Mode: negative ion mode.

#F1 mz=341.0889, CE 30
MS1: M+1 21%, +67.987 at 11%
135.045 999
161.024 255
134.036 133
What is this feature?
Likely formula C15H18O9 ([M-H]-, ion C15H17O9-). Estimated probability 0.99. Retention 117 s.
Annotated peaks: 161.024 C9H5O3-; 135.045 C8H7O2-; 134.036 C8H6O2-•
Possible structures for C15H18O9 [M-H]- (probability): Caffeic acid hexoside, O=C(C=Cc1ccc(O)c(O)c1)OC1OC(CO)C(O)C(O)C1O (0.22); O=CC(OC(=O)C=Cc1ccc(O)c(O)c1)C(O)C(O)C(O)CO (0.08); none of these (0.70)

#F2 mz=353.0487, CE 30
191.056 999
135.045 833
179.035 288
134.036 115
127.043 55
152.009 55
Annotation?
Not annotated. The spectrum may be mixed. Retention 104 s.

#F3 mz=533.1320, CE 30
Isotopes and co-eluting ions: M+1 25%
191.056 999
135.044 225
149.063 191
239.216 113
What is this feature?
Likely formula C25H26O13 ([M-H]-, ion C25H25O13-). Estimated probability 0.81. Retention 117 s.
Annotated peaks: 191.056 C7H11O6-

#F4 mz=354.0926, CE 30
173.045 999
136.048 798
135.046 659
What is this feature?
Ion formula C16H17O9-; adduct and structure open. What was isolated is the M+1 isotope of that ion. Retention 130 s.

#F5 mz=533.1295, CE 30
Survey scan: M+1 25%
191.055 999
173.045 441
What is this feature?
Likely formula C25H26O13 ([M-H]-, ion C25H25O13-). This scan alone may not settle the call. Estimated probability 0.93. Retention 129 s.
Annotated peaks: 191.055 C7H11O6-; 173.045 C7H9O5-

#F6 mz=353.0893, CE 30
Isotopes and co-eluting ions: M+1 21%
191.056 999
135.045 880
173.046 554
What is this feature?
[M-H]- of C16H18O9: Chlorogenic Acid, O=C(C=Cc1ccc(O)c(O)c1)OC1CC(O)(C(=O)O)CC(O)C1O, or an isomer much like it. Estimated probability 0.94. Retention 123 s.
Annotated peaks: 191.056 C7H11O6-; 173.046 C7H9O5-; 135.045 C8H7O2-
Possible structures for C16H18O9 [M-H]- (probability): Chlorogenic Acid, O=C(C=Cc1ccc(O)c(O)c1)OC1CC(O)(C(=O)O)CC(O)C1O (0.46); Cryptochlorogenic acid, O=C(C=Cc1ccc(O)c(O)c1)OC1C(O)CC(O)(C(=O)O)CC1O (0.12); none of these (0.42)

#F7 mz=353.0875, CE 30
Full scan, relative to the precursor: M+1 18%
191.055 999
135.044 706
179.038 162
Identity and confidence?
[M-H]- of C16H18O9, probably Chlorogenic Acid, O=C(C=Cc1ccc(O)c(O)c1)OC1CC(O)(C(=O)O)CC(O)C1O. Estimated probability 0.86. Retention 116 s.
Annotated peaks: 191.055 C7H11O6- quinate; 135.044 C8H7O2- (*C=Cc1ccc(O)c(O)c1)
Possible structures for C16H18O9 [M-H]- (probability): Chlorogenic Acid, O=C(C=Cc1ccc(O)c(O)c1)OC1CC(O)(C(=O)O)CC(O)C1O (0.86); Cryptochlorogenic acid, O=C(C=Cc1ccc(O)c(O)c1)OC1C(O)CC(O)(C(=O)O)CC1O (0.04); none of these (0.10)

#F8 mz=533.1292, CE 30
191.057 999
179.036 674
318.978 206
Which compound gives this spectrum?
Likely formula C25H26O13 ([M-H]-, ion C25H25O13-). This scan alone may not settle the call. Estimated probability 0.91. Retention 106 s.
Annotated peaks: 191.057 C7H11O6-
Possible structures for C25H26O13 [M-H]- (probability): COc1cc(C(=O)OC2CC(O)(C(=O)O)CC(O)C2OC(=O)C=Cc2ccc(O)c(O)c2)cc(OC)c1O (0.07); COc1cc(C(=O)OC2CC(O)(C(=O)O)CC(OC(=O)C=Cc3ccc(O)c(O)c3)C2O)cc(OC)c1O (0.04); none of these (0.89)

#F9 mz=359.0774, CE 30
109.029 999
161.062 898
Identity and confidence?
Likely formula C18H16O8 ([M-H]-, ion C18H15O8-). This scan alone may not settle the call. Estimated probability 0.73. Retention 110 s.
Annotated peaks: 109.029 C6H5O2-

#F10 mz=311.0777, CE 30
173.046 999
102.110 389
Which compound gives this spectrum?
Likely formula C14H16O8 ([M-H]-, ion C14H15O8-). This scan alone may not settle the call. Estimated probability 0.93. Retention 106 s.
Annotated peaks: 173.046 C7H9O5-
Possible structures for C14H16O8 [M-H]- (probability): O=C(OC1CC(O)(C(=O)O)CC(O)C1O)c1ccc(O)cc1 (0.37); O=C(C=Cc1ccco1)OC1(C(=O)O)CC(O)C(O)C(O)C1 (0.04); none of these (0.59)

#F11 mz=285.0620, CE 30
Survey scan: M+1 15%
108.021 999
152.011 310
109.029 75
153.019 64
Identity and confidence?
Tentatively O=C(O)c1cc(OC2OCC(O)C(O)C2O)ccc1O or a related isomer (C12H14O8, [M-H]-). Estimated probability 0.52. Retention 105 s.
Annotated peaks: 153.019 C7H5O4-; 152.011 C7H4O4-•; 109.029 C6H5O2-; 108.021 C6H4O2-•
Possible structures for C12H14O8 [M-H]- (probability): O=C(O)c1cc(OC2OCC(O)C(O)C2O)ccc1O (0.41); 2,3-dihydroxybenzoic acid, O=C(O)c1cccc(OC2OCC(O)C(O)C2O)c1O (0.04); none of these (0.55)

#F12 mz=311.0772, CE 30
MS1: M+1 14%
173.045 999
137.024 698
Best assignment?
Ion formula C14H15O8-; adduct and structure open. Estimated probability 1.00. Retention 116 s.
Annotated peaks: 173.045 C7H9O5-; 137.024 C7H5O3-

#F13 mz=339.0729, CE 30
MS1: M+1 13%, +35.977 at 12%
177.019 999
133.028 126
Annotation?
Tentatively Esculin, O=c1ccc2cc(OC3OC(CO)C(O)C(O)C3O)c(O)cc2o1 or a related isomer (C15H16O9, [M-H]-). Class: Coumarins and derivatives. Estimated probability 0.54. Retention 132 s.
Annotated peaks: 177.019 C9H5O4-
Possible structures for C15H16O9 [M-H]- (probability): Esculin, O=c1ccc2cc(OC3OC(CO)C(O)C(O)C3O)c(O)cc2o1 (0.48); Daphnin, O=c1ccc2ccc(OC3OC(CO)C(O)C(O)C3O)c(O)c2o1 (0.06); O=c1ccc2c(O)cc(OC3OC(CO)C(O)C(O)C3O)cc2o1 (0.05); none of these (0.41)

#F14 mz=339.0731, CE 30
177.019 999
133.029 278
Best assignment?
Tentatively Esculin, O=c1ccc2cc(OC3OC(CO)C(O)C(O)C3O)c(O)cc2o1 or a related isomer (C15H16O9, [M-H]-). Class: Coumarins and derivatives. Estimated probability 0.52. The spectrum may be mixed. Retention 121 s.
Annotated peaks: 177.019 C9H5O4-; 133.029 C8H5O2-
Possible structures for C15H16O9 [M-H]- (probability): Esculin, O=c1ccc2cc(OC3OC(CO)C(O)C(O)C3O)c(O)cc2o1 (0.52); Cichoriin, O=c1ccc2cc(O)c(OC3OC(CO)C(O)C(O)C3O)cc2o1 (0.06); Daphnin, O=c1ccc2ccc(OC3OC(CO)C(O)C(O)C3O)c(O)c2o1 (0.04); none of these (0.38)

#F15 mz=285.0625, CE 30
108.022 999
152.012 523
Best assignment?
Tentatively O=C(O)c1cc(OC2OCC(O)C(O)C2O)ccc1O or a related isomer (C12H14O8, [M-H]-). This scan alone may not settle the call. Estimated probability 0.52. Retention 115 s.
Annotated peaks: 152.012 C7H4O4-•; 108.022 C6H4O2-•
Possible structures for C12H14O8 [M-H]- (probability): O=C(O)c1cc(OC2OCC(O)C(O)C2O)ccc1O (0.36); 2,3-dihydroxybenzoic acid, O=C(O)c1cccc(OC2OCC(O)C(O)C2O)c1O (0.03); none of these (0.61)

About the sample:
Sample origin: Ipomoea batatas
MS platform: Shimadzu LCMS-9030
Run details: strain: Atacama; extract: 80% methanol; material: leaves; method: reversed-phase C18, negative mode, Shimadzu LCMS-9030 qTOF; sample source: leaves Biological Replication
Data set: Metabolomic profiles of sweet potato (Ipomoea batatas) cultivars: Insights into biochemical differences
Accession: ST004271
